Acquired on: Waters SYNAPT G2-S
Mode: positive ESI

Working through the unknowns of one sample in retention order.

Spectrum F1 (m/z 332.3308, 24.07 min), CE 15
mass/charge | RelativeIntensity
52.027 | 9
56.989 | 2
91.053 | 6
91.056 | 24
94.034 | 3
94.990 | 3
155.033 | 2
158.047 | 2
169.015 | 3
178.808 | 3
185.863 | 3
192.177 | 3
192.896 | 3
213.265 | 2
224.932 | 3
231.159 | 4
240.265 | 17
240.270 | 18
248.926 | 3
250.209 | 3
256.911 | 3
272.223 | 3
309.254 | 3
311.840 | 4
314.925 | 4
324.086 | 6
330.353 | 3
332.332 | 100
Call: Tentatively Benzyl-dimethyl-tetradecylammonium, CCCCCCCCCCCCCC[N+](C)(C)Cc1ccccc1 or a related isomer (C23H42N, [M]+).

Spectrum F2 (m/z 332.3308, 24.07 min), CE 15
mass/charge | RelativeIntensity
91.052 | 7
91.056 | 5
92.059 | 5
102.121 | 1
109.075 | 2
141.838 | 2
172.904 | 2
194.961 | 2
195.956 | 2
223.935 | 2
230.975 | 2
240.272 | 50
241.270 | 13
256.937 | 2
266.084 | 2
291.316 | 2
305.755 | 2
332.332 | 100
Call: The ion is C23H42N+. A better scan would help confirm this.

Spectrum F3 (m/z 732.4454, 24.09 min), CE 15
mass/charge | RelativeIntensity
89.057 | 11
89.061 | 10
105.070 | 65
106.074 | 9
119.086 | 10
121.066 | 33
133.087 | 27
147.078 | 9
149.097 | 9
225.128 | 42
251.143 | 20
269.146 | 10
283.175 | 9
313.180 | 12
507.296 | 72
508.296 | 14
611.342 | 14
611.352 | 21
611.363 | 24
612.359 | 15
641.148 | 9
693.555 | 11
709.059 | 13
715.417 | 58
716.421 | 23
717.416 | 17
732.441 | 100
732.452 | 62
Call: Precursor loses NH3 to 715.417. No confident formula. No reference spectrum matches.

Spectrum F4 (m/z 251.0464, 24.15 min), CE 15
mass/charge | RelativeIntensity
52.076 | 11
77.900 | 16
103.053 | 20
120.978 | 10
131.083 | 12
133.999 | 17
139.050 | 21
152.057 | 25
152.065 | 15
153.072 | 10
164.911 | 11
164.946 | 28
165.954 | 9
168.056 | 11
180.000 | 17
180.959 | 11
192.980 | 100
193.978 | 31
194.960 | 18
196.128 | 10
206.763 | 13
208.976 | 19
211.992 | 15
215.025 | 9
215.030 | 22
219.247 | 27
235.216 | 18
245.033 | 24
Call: Candidate ion formulas, none certain: C11H11N2O3S+ (score 0.24, explains 41%). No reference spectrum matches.

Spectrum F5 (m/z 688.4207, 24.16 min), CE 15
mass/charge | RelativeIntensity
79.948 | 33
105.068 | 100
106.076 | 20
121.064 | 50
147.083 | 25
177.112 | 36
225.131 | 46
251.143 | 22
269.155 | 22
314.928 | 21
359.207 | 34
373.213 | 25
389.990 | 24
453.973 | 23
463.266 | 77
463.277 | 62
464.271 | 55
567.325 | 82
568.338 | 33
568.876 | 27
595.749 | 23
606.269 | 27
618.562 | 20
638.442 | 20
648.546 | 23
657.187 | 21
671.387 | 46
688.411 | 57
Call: Candidate ion formulas, none certain: C42H58NO7+ (score 0.09, explains 68%). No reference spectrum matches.

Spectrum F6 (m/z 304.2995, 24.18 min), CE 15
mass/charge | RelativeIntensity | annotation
58.066 | 2 | C3H8N+
65.041 | 1 | 
91.055 | 27 | C7H7+
92.058 | 4 | 
103.006 | 3 | 
103.861 | 1 | 
118.998 | 2 | 
122.080 | 1 | 
143.817 | 1 | 
150.117 | 1 | 
159.144 | 2 | 
176.960 | 2 | 
184.101 | 2 | 
196.050 | 2 | 
196.978 | 1 | 
207.063 | 2 | 
207.149 | 1 | 
209.046 | 2 | 
212.237 | 42 | C14H30N+ (C7H8 lost)
213.241 | 4 | 
214.240 | 1 | 
229.046 | 1 | 
248.045 | 3 | 
250.212 | 1 | 
251.095 | 4 | 
285.263 | 2 | 
293.269 | 2 | 
304.300 | 100 | C21H38N+ precursor
Call: The ion is C21H38N+. Class: Benzene and substituted derivatives. A better scan would help confirm this. (p = 0.96)

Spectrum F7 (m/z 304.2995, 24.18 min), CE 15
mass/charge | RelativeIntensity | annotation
58.065 | 3 | C3H8N+
91.054 | 35 | C7H7+
92.058 | 2 | 
99.117 | 3 | C7H15+
134.095 | 1 | 
179.864 | 2 | 
188.960 | 2 | 
206.214 | 3 | 
208.975 | 3 | 
210.992 | 1 | 
212.238 | 52 | C14H30N+ (C7H8 lost)
212.847 | 2 | 
213.239 | 22 | 
214.243 | 1 | 
227.057 | 1 | 
251.092 | 4 | 
252.026 | 4 | 
253.944 | 3 | 
254.019 | 1 | 
254.268 | 1 | 
267.000 | 2 | 
268.786 | 2 | 
270.960 | 1 | 
270.969 | 2 | 
275.296 | 1 | 
282.016 | 2 | 
286.219 | 2 | 
304.299 | 100 | C21H38N+ precursor
Call: The ion is C21H38N+. Class: Benzene and substituted derivatives. A better scan would help confirm this. (p = 0.96)

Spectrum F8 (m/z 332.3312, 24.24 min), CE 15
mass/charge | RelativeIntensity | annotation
63.092 | 1 | 
75.951 | 2 | 
88.003 | 1 | 
91.054 | 18 | C7H7+
91.062 | 3 | 
92.058 | 5 | 
104.064 | 1 | 
144.969 | 1 | 
197.952 | 2 | 
208.905 | 2 | 
212.235 | 4 | C14H30N+ (C9H12 lost)
212.972 | 2 | 
213.240 | 1 | 
214.250 | 1 | 
240.268 | 39 | C16H34N+ (C7H8 lost)
241.273 | 5 | 
249.850 | 2 | 
254.927 | 1 | 
256.962 | 3 | 
266.066 | 2 | 
295.116 | 3 | 
299.977 | 2 | 
304.842 | 3 | 
314.922 | 2 | 
315.929 | 1 | 
317.803 | 2 | 
329.967 | 2 | 
332.332 | 100 | C23H42N+ precursor
Call: Tentatively Benzyl-dimethyl-tetradecylammonium, CCCCCCCCCCCCCC[N+](C)(C)Cc1ccccc1 or a related isomer (C23H42N, [M]+). Class: Benzene and substituted derivatives. A better scan would help confirm this. (p = 0.58).
Possible structures for C23H42N [M]+ (probability): Benzyl-dimethyl-tetradecylammonium, CCCCCCCCCCCCCC[N+](C)(C)Cc1ccccc1 58% | benzyl-ethyl-methyl-tridecylazanium, CCCCCCCCCCCCC[N+](C)(CC)Cc1ccccc1 5% | not listed 37%

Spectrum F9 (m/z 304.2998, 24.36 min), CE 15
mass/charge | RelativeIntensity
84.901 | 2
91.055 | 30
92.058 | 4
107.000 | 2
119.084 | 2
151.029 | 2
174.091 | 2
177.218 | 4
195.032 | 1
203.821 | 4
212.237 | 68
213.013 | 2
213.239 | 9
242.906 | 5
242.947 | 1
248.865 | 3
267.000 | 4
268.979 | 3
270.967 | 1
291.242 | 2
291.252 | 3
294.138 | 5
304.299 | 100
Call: Candidate ion formulas, none certain: C21H38N+ (score 0.39, explains 34%). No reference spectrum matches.

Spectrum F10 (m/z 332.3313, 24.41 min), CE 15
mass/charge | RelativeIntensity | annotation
68.016 | 5 | 
71.985 | 5 | 
91.055 | 48 | C7H7+
96.089 | 7 | 
98.899 | 4 | 
117.068 | 7 | C9H9+
117.073 | 4 | 
119.085 | 34 | C9H11+
133.100 | 4 | C10H13+ (C13H29N lost)
165.866 | 7 | 
167.187 | 8 | 
170.829 | 5 | 
192.979 | 4 | 
217.216 | 6 | 
222.277 | 5 | 
240.265 | 31 | C16H34N+ (C7H8 lost)
240.271 | 26 | 
241.111 | 5 | 
241.274 | 10 | 
243.067 | 4 | 
256.995 | 5 | 
270.158 | 5 | 
296.922 | 4 | 
314.931 | 9 | 
321.099 | 4 | 
326.118 | 7 | 
326.139 | 6 | 
332.331 | 100 | C23H42N+ precursor
Call: Tentative composition C23H42N+. (p = 0.66).
Possible structures (probability): Benzyl-dimethyl-tetradecylammonium, CCCCCCCCCCCCCC[N+](C)(C)Cc1ccccc1 as [M]+ 24% | Piptamine(antibiotic), CCCCCCCCCCCCCCCN(C)Cc1ccccc1 as [M+H]+ 3% | not listed 73%

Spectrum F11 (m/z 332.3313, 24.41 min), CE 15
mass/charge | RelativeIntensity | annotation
60.987 | 2 | 
88.033 | 3 | 
91.054 | 20 | C7H7+
92.060 | 2 | 
97.102 | 3 | C7H13+
103.056 | 3 | C8H7+
117.070 | 7 | C9H9+
119.086 | 5 | C9H11+
176.115 | 4 | 
184.045 | 4 | 
194.905 | 3 | 
196.116 | 2 | 
198.146 | 2 | 
212.234 | 3 | C14H30N+ (C9H12 lost)
221.890 | 2 | 
236.952 | 2 | 
240.268 | 39 | C16H34N+ (C7H8 lost)
241.270 | 11 | 
241.278 | 3 | 
242.276 | 5 | 
248.004 | 4 | 
270.073 | 3 | 
298.914 | 5 | 
298.975 | 9 | 
310.113 | 2 | 
314.934 | 2 | 
315.847 | 2 | 
332.331 | 100 | C23H42N+ precursor
Call: Tentatively Benzyl-dimethyl-tetradecylammonium, CCCCCCCCCCCCCC[N+](C)(C)Cc1ccccc1 or a related isomer (C23H42N, [M]+). Class: Benzene and substituted derivatives. (p = 0.62).
Possible structures for C23H42N [M]+ (probability): Benzyl-dimethyl-tetradecylammonium, CCCCCCCCCCCCCC[N+](C)(C)Cc1ccccc1 62% | benzyl-ethyl-methyl-tridecylazanium, CCCCCCCCCCCCC[N+](C)(CC)Cc1ccccc1 7% | not listed 31%

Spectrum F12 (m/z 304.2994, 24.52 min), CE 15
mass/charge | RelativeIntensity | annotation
50.901 | 2 | 
71.927 | 3 | 
91.054 | 39 | C7H7+
128.095 | 2 | 
139.902 | 3 | 
145.864 | 5 | 
153.863 | 2 | 
159.907 | 4 | 
160.022 | 3 | 
162.199 | 2 | 
166.930 | 2 | 
176.878 | 3 | 
183.823 | 3 | 
192.196 | 4 | 
212.238 | 100 | C14H30N+ (C7H8 lost)
213.244 | 6 | 
217.133 | 3 | 
217.220 | 2 | 
224.900 | 3 | 
233.993 | 2 | 
235.816 | 3 | 
238.999 | 2 | 
244.949 | 6 | 
257.941 | 3 | 
270.914 | 2 | 
285.253 | 3 | 
289.808 | 7 | 
304.300 | 99 | C21H38N+ precursor
Call: The ion is C21H38N+. Class: Benzene and substituted derivatives. A better scan would help confirm this. (p = 0.97)

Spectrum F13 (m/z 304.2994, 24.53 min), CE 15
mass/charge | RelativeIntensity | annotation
91.055 | 42 | C7H7+
92.057 | 2 | 
124.082 | 4 | 
134.993 | 2 | 
160.179 | 2 | 
179.033 | 3 | 
180.033 | 2 | 
210.224 | 1 | 
212.239 | 83 | C14H30N+ (C7H8 lost)
213.241 | 23 | 
214.239 | 3 | 
219.065 | 1 | 
225.914 | 1 | 
240.918 | 2 | 
251.771 | 2 | 
252.095 | 1 | 
266.997 | 1 | 
270.979 | 4 | 
285.977 | 2 | 
289.096 | 2 | 
292.910 | 1 | 
302.086 | 1 | 
304.299 | 100 | C21H38N+ precursor
Call: The ion is C21H38N+. Class: Benzene and substituted derivatives. A better scan would help confirm this. (p = 0.97)

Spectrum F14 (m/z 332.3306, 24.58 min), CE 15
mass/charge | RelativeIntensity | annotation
58.066 | 3 | C3H8N+
91.010 | 3 | 
91.054 | 13 | C7H7+
91.064 | 2 | 
108.070 | 2 | 
117.070 | 4 | C9H9+
132.083 | 2 | 
148.112 | 2 | C10H14N+ (C13H28 lost)
151.027 | 2 | 
158.849 | 2 | 
167.147 | 2 | 
177.058 | 3 | 
194.961 | 2 | 
208.144 | 3 | 
212.083 | 2 | 
216.789 | 2 | 
234.187 | 2 | 
240.269 | 41 | C16H34N+ (C7H8 lost)
241.268 | 6 | 
241.274 | 2 | 
242.268 | 3 | 
252.943 | 2 | 
268.975 | 2 | 
288.275 | 2 | 
295.792 | 2 | 
298.897 | 2 | 
323.765 | 2 | 
332.333 | 100 | C23H42N+ precursor
Call: Tentatively Benzyl-dimethyl-tetradecylammonium, CCCCCCCCCCCCCC[N+](C)(C)Cc1ccccc1 or a related isomer (C23H42N, [M]+). Class: Benzene and substituted derivatives. (p = 0.62).
Possible structures (probability): Benzyl-dimethyl-tetradecylammonium, CCCCCCCCCCCCCC[N+](C)(C)Cc1ccccc1 as [M]+ 62% | Piptamine(antibiotic), CCCCCCCCCCCCCCCN(C)Cc1ccccc1 as [M+H]+ 3% | N-benzylhexadecan-1-amine, CCCCCCCCCCCCCCCCNCc1ccccc1 as [M+H]+ 3% | not listed 32%

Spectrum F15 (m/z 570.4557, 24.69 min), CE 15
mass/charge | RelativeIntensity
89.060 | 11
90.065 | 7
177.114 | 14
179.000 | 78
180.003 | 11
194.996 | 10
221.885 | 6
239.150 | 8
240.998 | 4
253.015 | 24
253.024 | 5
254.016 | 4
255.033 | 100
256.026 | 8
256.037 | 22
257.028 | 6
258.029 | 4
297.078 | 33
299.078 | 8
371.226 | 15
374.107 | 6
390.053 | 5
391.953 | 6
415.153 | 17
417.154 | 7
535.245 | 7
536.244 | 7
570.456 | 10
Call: Tentative composition C29H64NO9+. This spectrum alone may not be enough to confirm it.

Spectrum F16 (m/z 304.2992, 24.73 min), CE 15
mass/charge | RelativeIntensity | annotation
91.054 | 56 | C7H7+
92.057 | 1 | 
97.099 | 4 | C7H13+
131.049 | 1 | 
131.085 | 2 | 
167.070 | 3 | 
180.962 | 3 | 
180.981 | 1 | 
181.012 | 2 | 
191.055 | 2 | 
196.939 | 2 | 
212.237 | 72 | C14H30N+ (C7H8 lost)
213.236 | 3 | 
213.243 | 1 | 
232.885 | 2 | 
236.950 | 1 | 
243.890 | 1 | 
248.994 | 3 | 
253.055 | 3 | 
256.029 | 1 | 
269.819 | 1 | 
291.007 | 1 | 
304.299 | 100 | C21H38N+ precursor
Call: The ion is C21H38N+. Class: Benzene and substituted derivatives. A better scan would help confirm this. (p = 0.97)

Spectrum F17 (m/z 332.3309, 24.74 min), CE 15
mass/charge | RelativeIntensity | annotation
80.090 | 4 | 
88.923 | 2 | 
91.055 | 19 | C7H7+
92.057 | 4 | 
93.889 | 2 | 
109.912 | 2 | 
149.839 | 2 | 
159.937 | 2 | 
160.989 | 1 | 
167.802 | 2 | 
170.931 | 2 | 
170.990 | 2 | 
174.842 | 2 | 
196.087 | 2 | 
214.256 | 2 | 
216.075 | 1 | 
223.830 | 2 | 
230.848 | 3 | 
240.269 | 43 | C16H34N+ (C7H8 lost)
241.277 | 2 | 
247.984 | 2 | 
254.933 | 1 | 
256.996 | 1 | 
274.868 | 2 | 
296.914 | 2 | 
301.188 | 2 | 
319.228 | 2 | 
332.330 | 100 | C23H42N+ precursor
Call: Tentatively Benzyl-dimethyl-tetradecylammonium, CCCCCCCCCCCCCC[N+](C)(C)Cc1ccccc1 or a related isomer (C23H42N, [M]+). Class: Benzene and substituted derivatives. (p = 0.62).
Possible structures (probability): Benzyl-dimethyl-tetradecylammonium, CCCCCCCCCCCCCC[N+](C)(C)Cc1ccccc1 as [M]+ 62% | N-benzylhexadecan-1-amine, CCCCCCCCCCCCCCCCNCc1ccccc1 as [M+H]+ 7% | Piptamine(antibiotic), CCCCCCCCCCCCCCCN(C)Cc1ccccc1 as [M+H]+ 5% | not listed 26%

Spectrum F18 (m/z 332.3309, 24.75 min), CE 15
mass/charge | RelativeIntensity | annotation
91.055 | 29 | C7H7+
136.113 | 2 | 
180.948 | 2 | 
188.947 | 3 | 
240.267 | 94 | C16H34N+ (C7H8 lost)
240.288 | 3 | 
241.272 | 15 | 
243.115 | 3 | 
252.943 | 2 | 
257.945 | 2 | 
262.249 | 5 | C18H32N+ (C5H10 lost)
284.801 | 4 | 
284.987 | 2 | 
288.917 | 2 | 
296.918 | 3 | 
315.016 | 2 | 
315.930 | 3 | 
332.331 | 100 | C23H42N+ precursor
Call: Tentatively Benzyl-dimethyl-tetradecylammonium, CCCCCCCCCCCCCC[N+](C)(C)Cc1ccccc1 or a related isomer (C23H42N, [M]+). Class: Benzene and substituted derivatives. A better scan would help confirm this. (p = 0.58).
Possible structures (probability): Benzyl-dimethyl-tetradecylammonium, CCCCCCCCCCCCCC[N+](C)(C)Cc1ccccc1 as [M]+ 58% | N-benzylhexadecan-1-amine, CCCCCCCCCCCCCCCCNCc1ccccc1 as [M+H]+ 6% | Piptamine(antibiotic), CCCCCCCCCCCCCCCN(C)Cc1ccccc1 as [M+H]+ 4% | not listed 32%

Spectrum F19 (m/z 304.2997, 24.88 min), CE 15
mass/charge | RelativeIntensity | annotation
53.952 | 4 | 
58.065 | 3 | C3H8N+
65.040 | 2 | C5H5+
66.041 | 3 | 
91.054 | 40 | C7H7+
92.058 | 12 | 
100.072 | 2 | 
136.111 | 2 | 
171.995 | 3 | 
196.939 | 2 | 
210.039 | 1 | 
211.154 | 2 | 
211.210 | 8 | 
212.238 | 57 | C14H30N+ (C7H8 lost)
212.750 | 4 | 
213.155 | 1 | 
213.239 | 14 | 
214.240 | 2 | 
217.808 | 2 | 
236.953 | 2 | 
240.909 | 3 | 
268.981 | 1 | 
292.090 | 2 | 
296.872 | 4 | 
304.300 | 100 | C21H38N+ precursor
Call: The ion is C21H38N+. Class: Benzene and substituted derivatives. A better scan would help confirm this. (p = 0.97)
